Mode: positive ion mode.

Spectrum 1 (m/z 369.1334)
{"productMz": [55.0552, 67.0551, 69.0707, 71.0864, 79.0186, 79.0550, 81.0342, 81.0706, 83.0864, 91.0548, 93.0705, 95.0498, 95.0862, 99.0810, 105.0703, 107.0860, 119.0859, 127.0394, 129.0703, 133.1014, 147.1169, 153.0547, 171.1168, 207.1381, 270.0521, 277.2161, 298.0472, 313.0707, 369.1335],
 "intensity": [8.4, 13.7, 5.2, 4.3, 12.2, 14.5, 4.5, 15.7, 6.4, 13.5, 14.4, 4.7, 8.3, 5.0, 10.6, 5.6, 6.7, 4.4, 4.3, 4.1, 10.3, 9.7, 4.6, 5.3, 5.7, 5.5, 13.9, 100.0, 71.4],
 "ion": ["C4H7+", "C5H7+", "C5H9+", "C5H11+", "C5H3O+", "C6H7+", "C5H5O+", "C6H9+", "C6H11+", "C7H7+", "C7H9+", "C6H7O+", "C7H11+", "C6H11O+", "C8H9+", "C8H11+", "C9H11+", "C6H7O3+", "C10H9+", "C10H13+", "C11H15+", "C8H9O3+", "C13H15+ (loss of C8H6O6)", "", "", "", "C16H10O6+•", "C17H13O6+ (loss of C4H8)", "precursor"]}
Annotation?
Ion C21H21O6+, likely [M+H]+ of C21H20O6; structure open. Energy setting: 27.5.

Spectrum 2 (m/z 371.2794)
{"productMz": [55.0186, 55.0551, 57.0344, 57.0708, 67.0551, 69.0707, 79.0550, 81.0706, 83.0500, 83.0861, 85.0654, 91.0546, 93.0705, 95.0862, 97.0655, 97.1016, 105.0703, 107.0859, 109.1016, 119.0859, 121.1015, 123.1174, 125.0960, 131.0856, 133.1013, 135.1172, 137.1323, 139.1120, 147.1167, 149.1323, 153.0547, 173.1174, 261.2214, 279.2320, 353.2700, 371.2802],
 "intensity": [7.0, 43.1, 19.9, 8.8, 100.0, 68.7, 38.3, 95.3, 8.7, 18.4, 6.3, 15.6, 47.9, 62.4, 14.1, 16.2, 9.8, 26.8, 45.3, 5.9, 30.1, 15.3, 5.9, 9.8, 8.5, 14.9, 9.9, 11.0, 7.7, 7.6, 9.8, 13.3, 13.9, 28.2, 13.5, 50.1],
 "ion": ["C3H3O+", "C4H7+", "C3H5O+", "C4H9+", "C5H7+", "C5H9+", "C6H7+", "C6H9+", "C5H7O+", "C6H11+", "C5H9O+", "C7H7+", "C7H9+", "C7H11+", "C6H9O+", "C7H13+", "C8H9+", "C8H11+", "C8H13+", "C9H11+", "C9H13+", "C9H15+", "C8H13O+", "C10H11+", "C10H13+", "C10H15+", "C10H17+", "C9H15O+", "C11H15+", "C11H17+", "C8H9O3+", "C9H17O3+ (loss of C12H22O2)", "C18H29O+ (loss of C3H10O4)", "C18H31O2+ (loss of C3H8O3)", "C21H37O4+ (loss of H2O)", "precursor"]}
What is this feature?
Composition C21H39O5+; not identified further. Energy setting: 27.5.

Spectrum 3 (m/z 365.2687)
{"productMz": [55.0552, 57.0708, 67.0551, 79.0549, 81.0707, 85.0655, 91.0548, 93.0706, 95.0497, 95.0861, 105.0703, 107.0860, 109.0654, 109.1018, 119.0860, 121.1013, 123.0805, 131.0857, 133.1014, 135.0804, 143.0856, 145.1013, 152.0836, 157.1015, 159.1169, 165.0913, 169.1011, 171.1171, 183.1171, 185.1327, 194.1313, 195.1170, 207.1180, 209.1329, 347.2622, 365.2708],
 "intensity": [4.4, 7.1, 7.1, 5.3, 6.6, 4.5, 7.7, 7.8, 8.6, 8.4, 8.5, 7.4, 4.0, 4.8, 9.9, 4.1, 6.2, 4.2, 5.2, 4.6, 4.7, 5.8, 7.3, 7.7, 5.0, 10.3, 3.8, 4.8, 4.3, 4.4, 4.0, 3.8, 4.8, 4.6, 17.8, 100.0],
 "ion": ["C4H7+", "C4H9+", "C5H7+", "C6H7+", "C6H9+", "C5H9O+", "C7H7+", "C7H9+", "C6H7O+", "C7H11+", "C8H9+", "C8H11+", "C7H9O+", "C8H13+", "C9H11+", "C9H13+", "C8H11O+", "C10H11+", "C10H13+", "C9H11O+", "C11H11+", "C11H13+", "C9H12O2+•", "C12H13+", "C12H15+", "C10H13O2+", "C13H13+ (loss of C9H24O4)", "C13H15+ (loss of C9H22O4)", "C14H15+ (loss of C8H22O4)", "C14H17+ (loss of C8H20O4)", "C12H18O2+•", "C15H15+ (loss of C7H22O4)", "", "", "", "precursor"]}
What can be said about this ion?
Ion C22H37O4+, likely [M+H]+ of C22H36O4; structure open. Energy setting: 27.5.

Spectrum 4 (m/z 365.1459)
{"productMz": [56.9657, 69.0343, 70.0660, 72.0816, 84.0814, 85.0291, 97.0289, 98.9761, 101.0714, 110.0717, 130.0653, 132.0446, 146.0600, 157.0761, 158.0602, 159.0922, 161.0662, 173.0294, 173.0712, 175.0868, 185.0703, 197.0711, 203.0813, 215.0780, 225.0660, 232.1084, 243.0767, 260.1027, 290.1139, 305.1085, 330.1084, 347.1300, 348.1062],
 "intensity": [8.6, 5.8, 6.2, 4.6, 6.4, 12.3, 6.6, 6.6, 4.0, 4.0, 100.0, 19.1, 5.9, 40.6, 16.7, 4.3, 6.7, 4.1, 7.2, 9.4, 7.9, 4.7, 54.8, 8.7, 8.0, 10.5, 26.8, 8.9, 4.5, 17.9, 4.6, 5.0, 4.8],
 "ion": ["", "C4H5O+", "C4H8N+", "C4H10N+", "C5H10N+", "C4H5O2+", "C5H5O2+", "", "C4H9N2O+", "C5H8N3+", "C9H8N+", "C8H6NO+", "C9H8NO+", "C10H9N2+", "C10H8NO+", "C10H11N2+", "", "", "C10H9N2O+ (loss of C6H12N2O5)", "C10H11N2O+ (loss of C6H10N2O5)", "", "C12H9N2O+ (loss of C4H12N2O5)", "C11H11N2O2+ (loss of C5H10N2O4)", "C7H11N4O4+ (loss of C9H10O2)", "C13H9N2O2+ (loss of C3H12N2O4)", "C12H14N3O2+ (loss of C4H7NO4)", "C13H11N2O3+ (loss of C3H10N2O3)", "C13H14N3O3+ (loss of C3H7NO3)", "C14H16N3O4+ (loss of C2H5NO2)", "", "C16H16N3O5+ (loss of H2O + NH3)", "", ""]}
What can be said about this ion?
Ion C16H21N4O6+, likely [M+H]+ of C16H20N4O6; structure open. Energy setting: 27.5.

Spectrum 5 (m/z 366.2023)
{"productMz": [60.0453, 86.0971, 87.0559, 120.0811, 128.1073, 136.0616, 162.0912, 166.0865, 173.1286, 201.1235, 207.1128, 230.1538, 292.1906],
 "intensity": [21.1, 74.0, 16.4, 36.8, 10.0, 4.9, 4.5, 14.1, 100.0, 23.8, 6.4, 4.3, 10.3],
 "ion": ["C2H6NO+", "C5H12N+", "C3H7N2O+", "C8H10N+", "C7H14NO+", "C4H10NO4+", "C10H12NO+", "C9H12NO2+", "C8H17N2O2+ (loss of C10H11NO3)", "C9H17N2O3+ (loss of C9H11NO2)", "C11H15N2O2+ (loss of C7H13NO3)", "C15H20NO+ (loss of C3H8N2O4)", "C17H26NO3+ (loss of CH2N2O2)"]}
What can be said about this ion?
Tentatively Ser-Leu-Phe, CC(C)CC(NC(=O)C(N)CO)C(=O)NC(Cc1ccccc1)C(=O)O or a related isomer (C18H27N3O5, [M+H]+). Class: Polypeptides. Energy setting: 27.5.
Candidates for C18H27N3O5 [M+H]+, with the chance of each: Ser-Leu-Phe, CC(C)CC(NC(=O)C(N)CO)C(=O)NC(Cc1ccccc1)C(=O)O (0.26); Ser-Ile-Phe, CCC(C)C(NC(=O)C(N)CO)C(=O)NC(Cc1ccccc1)C(=O)O (0.07); none of these (0.67)

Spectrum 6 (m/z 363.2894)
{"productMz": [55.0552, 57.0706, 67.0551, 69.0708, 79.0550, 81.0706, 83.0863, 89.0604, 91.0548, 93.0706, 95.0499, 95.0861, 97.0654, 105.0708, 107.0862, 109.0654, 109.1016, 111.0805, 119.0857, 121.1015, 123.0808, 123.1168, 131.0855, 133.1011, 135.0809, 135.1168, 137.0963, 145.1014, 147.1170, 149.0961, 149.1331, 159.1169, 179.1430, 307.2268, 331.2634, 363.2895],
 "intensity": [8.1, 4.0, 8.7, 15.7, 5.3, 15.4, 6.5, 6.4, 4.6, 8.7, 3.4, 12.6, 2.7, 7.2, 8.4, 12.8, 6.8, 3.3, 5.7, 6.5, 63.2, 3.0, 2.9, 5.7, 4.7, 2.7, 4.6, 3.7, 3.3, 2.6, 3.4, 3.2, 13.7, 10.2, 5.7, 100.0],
 "ion": ["C4H7+", "C4H9+", "C5H7+", "C5H9+", "C6H7+", "C6H9+", "C6H11+", "", "C7H7+", "C7H9+", "C6H7O+", "C7H11+", "C6H9O+", "C8H9+", "C8H11+", "C7H9O+", "C8H13+", "C7H11O+", "C9H11+", "C9H13+", "C8H11O+", "C9H15+", "C10H11+", "C10H13+", "C9H11O+", "C10H15+", "C9H13O+", "C11H13+", "C11H15+", "C10H13O+", "C11H17+", "C12H15+", "C12H19O+ (loss of C11H20O2)", "C19H31O3+ (loss of C4H8)", "C22H35O2+ (loss of CH4O)", "precursor"]}
What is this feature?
Tentatively methyl 11-(3,4-dimethyl-5-pentylfuran-2-yl)undec-10-enoate, CCCCCc1oc(C=CCCCCCCCCC(=O)OC)c(C)c1C or a related isomer (C23H38O3, [M+H]+). Class: Fatty Acyls. Energy setting: 27.5.
Candidates for C23H38O3 [M+H]+, with the chance of each: methyl 11-(3,4-dimethyl-5-pentylfuran-2-yl)undec-10-enoate, CCCCCc1oc(C=CCCCCCCCCC(=O)OC)c(C)c1C (0.53); none of these (0.47)

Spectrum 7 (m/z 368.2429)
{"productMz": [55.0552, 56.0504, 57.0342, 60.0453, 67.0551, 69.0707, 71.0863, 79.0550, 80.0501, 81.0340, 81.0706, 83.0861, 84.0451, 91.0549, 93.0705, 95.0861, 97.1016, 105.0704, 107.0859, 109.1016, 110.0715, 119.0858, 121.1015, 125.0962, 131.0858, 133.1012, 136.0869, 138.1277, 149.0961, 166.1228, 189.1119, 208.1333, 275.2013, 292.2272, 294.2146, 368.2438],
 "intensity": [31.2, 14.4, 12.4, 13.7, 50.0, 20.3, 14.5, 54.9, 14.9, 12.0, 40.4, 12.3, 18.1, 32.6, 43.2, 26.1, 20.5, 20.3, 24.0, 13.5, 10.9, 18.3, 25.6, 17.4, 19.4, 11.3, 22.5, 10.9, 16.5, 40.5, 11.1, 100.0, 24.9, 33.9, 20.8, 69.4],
 "ion": ["C4H7+", "C3H6N+", "C3H5O+", "C2H6NO+", "C5H7+", "C5H9+", "C5H11+", "C6H7+", "C5H6N+", "C5H5O+", "C6H9+", "C6H11+", "C4H6NO+", "C7H7+", "C7H9+", "C7H11+", "C7H13+", "C8H9+", "C8H11+", "C8H13+", "", "C9H11+", "C9H13+", "C8H13O+", "C10H11+", "C10H13+", "", "C9H16N+", "C10H13O+", "C10H16NO+", "C9H17O4+ (loss of C11H17NO)", "C12H18NO2+ (loss of C8H16O3)", "C18H27O2+ (loss of C2H7NO3)", "C18H30NO2+ (loss of C2H4O3)", "", "precursor"]}
What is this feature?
Tentative composition C20H34NO5+. Energy setting: 27.5.

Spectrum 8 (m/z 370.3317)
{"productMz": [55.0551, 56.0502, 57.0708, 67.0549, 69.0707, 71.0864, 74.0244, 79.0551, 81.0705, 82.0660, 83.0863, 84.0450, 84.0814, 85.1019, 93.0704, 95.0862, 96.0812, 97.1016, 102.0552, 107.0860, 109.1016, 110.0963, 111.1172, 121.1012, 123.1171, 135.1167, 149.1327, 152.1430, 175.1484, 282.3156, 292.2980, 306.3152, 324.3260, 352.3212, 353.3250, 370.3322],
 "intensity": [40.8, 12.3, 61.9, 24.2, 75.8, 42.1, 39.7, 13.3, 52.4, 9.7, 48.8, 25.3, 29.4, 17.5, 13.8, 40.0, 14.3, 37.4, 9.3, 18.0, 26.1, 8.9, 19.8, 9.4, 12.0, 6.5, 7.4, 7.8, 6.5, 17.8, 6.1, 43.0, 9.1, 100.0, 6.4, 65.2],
 "ion": ["C4H7+", "C3H6N+", "C4H9+", "C5H7+", "C5H9+", "C5H11+", "C2H4NO2+", "C6H7+", "C6H9+", "C5H8N+", "C6H11+", "C4H6NO+", "C5H10N+", "C6H13+", "C7H9+", "C7H11+", "C6H10N+", "C7H13+", "C4H8NO2+", "C8H11+", "C8H13+", "C7H12N+", "C8H15+", "C9H13+", "C9H15+", "C10H15+", "C11H17+", "C10H18N+", "C13H19+ (loss of C9H25NO3)", "C19H40N+ (loss of C3H4O3)", "", "", "", "C22H42NO2+ (loss of H2O)", "", "precursor"]}
Best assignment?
Ion C22H44NO3+, likely [M+H]+ of C22H43NO3; structure open. Energy setting: 27.5.

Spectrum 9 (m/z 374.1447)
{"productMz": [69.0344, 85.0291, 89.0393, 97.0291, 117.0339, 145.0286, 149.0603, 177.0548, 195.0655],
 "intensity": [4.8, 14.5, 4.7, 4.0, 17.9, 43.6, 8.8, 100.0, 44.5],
 "ion": ["C4H5O+", "C4H5O2+", "C7H5+", "C5H5O2+", "C8H5O+", "C9H5O2+", "C9H9O2+", "C10H9O3+ (loss of C6H15NO6)", "C10H11O4+ (loss of C6H13NO5)"]}
Identity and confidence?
Tentatively COc1cc(C=CC(=O)O)ccc1OC1OC(CO)C(O)C(O)C1O or a related isomer (C16H20O9, [M+NH4]+). Class: Organooxygen compounds. Energy setting: 27.5.
Candidates for C16H20O9 [M+NH4]+, with the chance of each: COc1cc(C=CC(=O)O)ccc1OC1OC(CO)C(O)C(O)C1O (0.61); Feruloyl Hexoside, COc1cc(C=CC(=O)OC2OC(CO)C(O)C(O)C2O)ccc1O (0.12); none of these (0.27)

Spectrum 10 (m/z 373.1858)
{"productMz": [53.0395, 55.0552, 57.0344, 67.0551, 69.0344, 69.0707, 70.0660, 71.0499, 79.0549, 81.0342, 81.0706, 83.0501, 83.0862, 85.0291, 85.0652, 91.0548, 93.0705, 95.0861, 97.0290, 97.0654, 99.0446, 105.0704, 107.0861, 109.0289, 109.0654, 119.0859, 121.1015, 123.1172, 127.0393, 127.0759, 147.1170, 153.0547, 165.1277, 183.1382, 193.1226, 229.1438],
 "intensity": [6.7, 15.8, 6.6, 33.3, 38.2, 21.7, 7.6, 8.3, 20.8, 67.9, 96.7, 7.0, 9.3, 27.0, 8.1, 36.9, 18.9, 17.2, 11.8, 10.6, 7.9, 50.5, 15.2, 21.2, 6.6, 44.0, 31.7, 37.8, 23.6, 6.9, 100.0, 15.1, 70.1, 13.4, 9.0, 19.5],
 "ion": ["C4H5+", "C4H7+", "C3H5O+", "C5H7+", "C4H5O+", "C5H9+", "", "C4H7O+", "C6H7+", "C5H5O+", "C6H9+", "C5H7O+", "C6H11+", "C4H5O2+", "C5H9O+", "C7H7+", "C7H9+", "C7H11+", "C5H5O2+", "C6H9O+", "C5H7O2+", "C8H9+", "C8H11+", "C6H5O2+", "C7H9O+", "C9H11+", "C9H13+", "C9H15+", "C6H7O3+", "C7H11O2+", "C11H15+", "C8H9O3+", "C11H17O+", "C11H19O2+ (loss of C7H10O6)", "C12H17O2+ (loss of C6H12O6)", "C12H21O4+ (loss of C6H8O4)"]}
What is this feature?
Tentative composition C18H29O8+. Energy setting: 27.5.

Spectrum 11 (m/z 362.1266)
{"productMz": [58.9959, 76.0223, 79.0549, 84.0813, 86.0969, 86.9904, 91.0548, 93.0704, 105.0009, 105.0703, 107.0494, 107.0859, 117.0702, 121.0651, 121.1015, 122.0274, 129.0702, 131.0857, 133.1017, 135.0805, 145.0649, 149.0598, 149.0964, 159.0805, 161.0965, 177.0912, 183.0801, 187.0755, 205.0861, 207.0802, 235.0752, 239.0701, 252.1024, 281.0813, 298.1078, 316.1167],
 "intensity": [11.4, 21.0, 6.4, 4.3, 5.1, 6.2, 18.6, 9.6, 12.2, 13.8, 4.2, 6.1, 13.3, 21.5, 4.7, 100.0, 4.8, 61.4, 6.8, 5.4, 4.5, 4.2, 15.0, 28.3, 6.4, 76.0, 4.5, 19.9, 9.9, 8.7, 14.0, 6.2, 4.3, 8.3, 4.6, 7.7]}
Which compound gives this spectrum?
By mass alone: 159.0805 C11H11O+, 149.0964 C10H13O+, 135.0805 C9H11O+, 133.1017 C10H13+, 131.0857 C10H11+, 121.0651 C8H9O+, 117.0702 C9H9+, 107.0859 C8H11+, 105.0703 C8H9+, 93.0704 C7H9+, 91.0548 C7H7+, 86.0969 C5H12N+, 79.0549 C6H7+. Candidate ion formulas, none certain: C15H24NO7S+ (77% of fragment height). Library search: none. Energy setting: 27.5.

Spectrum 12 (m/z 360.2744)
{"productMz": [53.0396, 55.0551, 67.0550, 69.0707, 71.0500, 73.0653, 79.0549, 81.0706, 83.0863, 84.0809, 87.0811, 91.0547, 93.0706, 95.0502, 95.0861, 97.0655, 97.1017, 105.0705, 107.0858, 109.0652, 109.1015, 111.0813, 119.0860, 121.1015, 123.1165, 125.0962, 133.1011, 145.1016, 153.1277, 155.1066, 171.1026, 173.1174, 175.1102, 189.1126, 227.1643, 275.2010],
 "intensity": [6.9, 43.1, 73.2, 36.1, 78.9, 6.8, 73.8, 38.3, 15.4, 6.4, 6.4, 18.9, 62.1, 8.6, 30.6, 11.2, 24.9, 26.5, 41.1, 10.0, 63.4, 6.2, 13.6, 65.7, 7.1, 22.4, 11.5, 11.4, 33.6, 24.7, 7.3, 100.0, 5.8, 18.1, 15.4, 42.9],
 "ion": ["C4H5+", "C4H7+", "C5H7+", "C5H9+", "C4H7O+", "C4H9O+", "C6H7+", "C6H9+", "C6H11+", "", "C5H11O+", "C7H7+", "C7H9+", "C6H7O+", "C7H11+", "C6H9O+", "C7H13+", "C8H9+", "C8H11+", "C7H9O+", "C8H13+", "C7H11O+", "C9H11+", "C9H13+", "C9H15+", "C8H13O+", "C10H13+", "C11H13+", "C10H17O+", "C9H15O2+", "C9H15O3+ (loss of C10H23NO2)", "C9H17O3+ (loss of C10H21NO2)", "", "C9H17O4+ (loss of C10H21NO)", "C13H23O3+ (loss of C6H15NO2)", "C18H27O2+ (loss of CH11NO3)"]}
Which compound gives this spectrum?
Ion C19H38NO5+, likely [M+NH4]+ of C19H34O5; structure open. Energy setting: 27.5.

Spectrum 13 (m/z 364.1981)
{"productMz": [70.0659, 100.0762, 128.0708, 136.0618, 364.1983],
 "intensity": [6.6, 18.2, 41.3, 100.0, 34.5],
 "ion": ["C4H8N+", "C5H10NO+", "C6H10NO2+", "C5H6N5+", "precursor"]}
What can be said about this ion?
Tentative composition C17H26N5O4+. Energy setting: 27.5.

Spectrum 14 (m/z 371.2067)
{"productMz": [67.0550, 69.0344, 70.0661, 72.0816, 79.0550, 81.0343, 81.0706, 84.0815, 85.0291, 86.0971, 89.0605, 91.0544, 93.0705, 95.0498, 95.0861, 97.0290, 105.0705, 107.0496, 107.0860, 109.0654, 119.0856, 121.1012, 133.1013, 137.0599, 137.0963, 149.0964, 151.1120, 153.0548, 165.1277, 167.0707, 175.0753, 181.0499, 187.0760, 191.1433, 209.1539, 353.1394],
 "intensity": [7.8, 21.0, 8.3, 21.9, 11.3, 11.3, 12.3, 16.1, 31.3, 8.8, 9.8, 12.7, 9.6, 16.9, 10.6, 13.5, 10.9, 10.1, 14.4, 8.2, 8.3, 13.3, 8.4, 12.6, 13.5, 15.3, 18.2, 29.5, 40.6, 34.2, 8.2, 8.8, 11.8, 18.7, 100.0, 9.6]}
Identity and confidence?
Neutral losses: C6H10O5 to 209.1539, C6H12O6 to 191.1433. By mass alone: 167.0707 C9H11O3+, 165.1277 C11H17O+, 153.0548 C8H9O3+, 151.1120 C10H15O+, 149.0964 C10H13O+, 137.0963 C9H13O+, 133.1013 C10H13+, 121.1012 C9H13+, 119.0856 C9H11+, 109.0654 C7H9O+, 107.0860 C8H11+, 107.0496 C7H7O+, 105.0705 C8H9+, 97.0290 C5H5O2+, 95.0861 C7H11+, 95.0498 C6H7O+, 93.0705 C7H9+, 91.0544 C7H7+, 86.0971 C5H12N+, 85.0291 C4H5O2+, 84.0815 C5H10N+. Formula: undetermined. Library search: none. Energy setting: 27.5.

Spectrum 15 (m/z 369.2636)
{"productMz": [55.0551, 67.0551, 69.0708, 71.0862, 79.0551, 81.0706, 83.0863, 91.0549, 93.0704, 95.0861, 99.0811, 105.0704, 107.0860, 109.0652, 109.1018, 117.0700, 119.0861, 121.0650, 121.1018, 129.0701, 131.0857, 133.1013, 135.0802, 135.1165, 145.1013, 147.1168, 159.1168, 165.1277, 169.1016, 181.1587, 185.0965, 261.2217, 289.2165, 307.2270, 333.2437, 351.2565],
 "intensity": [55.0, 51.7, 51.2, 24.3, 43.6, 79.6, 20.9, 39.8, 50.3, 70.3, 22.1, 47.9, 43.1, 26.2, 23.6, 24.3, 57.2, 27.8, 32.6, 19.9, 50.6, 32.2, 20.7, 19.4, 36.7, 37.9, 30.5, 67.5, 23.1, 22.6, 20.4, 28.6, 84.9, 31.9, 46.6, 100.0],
 "ion": ["C4H7+", "C5H7+", "C5H9+", "C5H11+", "C6H7+", "C6H9+", "C6H11+", "C7H7+", "C7H9+", "C7H11+", "C6H11O+", "C8H9+", "C8H11+", "C7H9O+", "C8H13+", "C9H9+", "C9H11+", "C8H9O+", "C9H13+", "C10H9+", "C10H11+", "C10H13+", "C9H11O+", "C10H15+", "C11H13+", "C11H15+", "C12H15+", "C11H17O+", "C13H13+", "C12H21O+ (loss of C9H16O4)", "C13H13O+ (loss of C8H24O4)", "C18H29O+ (loss of C3H8O4)", "C19H29O2+ (loss of C2H8O3)", "C19H31O3+ (loss of C2H6O2)", "C21H33O3+ (loss of 2 H2O)", ""]}
What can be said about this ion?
Composition C21H37O5+; not identified further. Energy setting: 27.5.

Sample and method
Organism listed for the study: Pterocarpus macrocarpus
Acquired on: Q Exactive
Data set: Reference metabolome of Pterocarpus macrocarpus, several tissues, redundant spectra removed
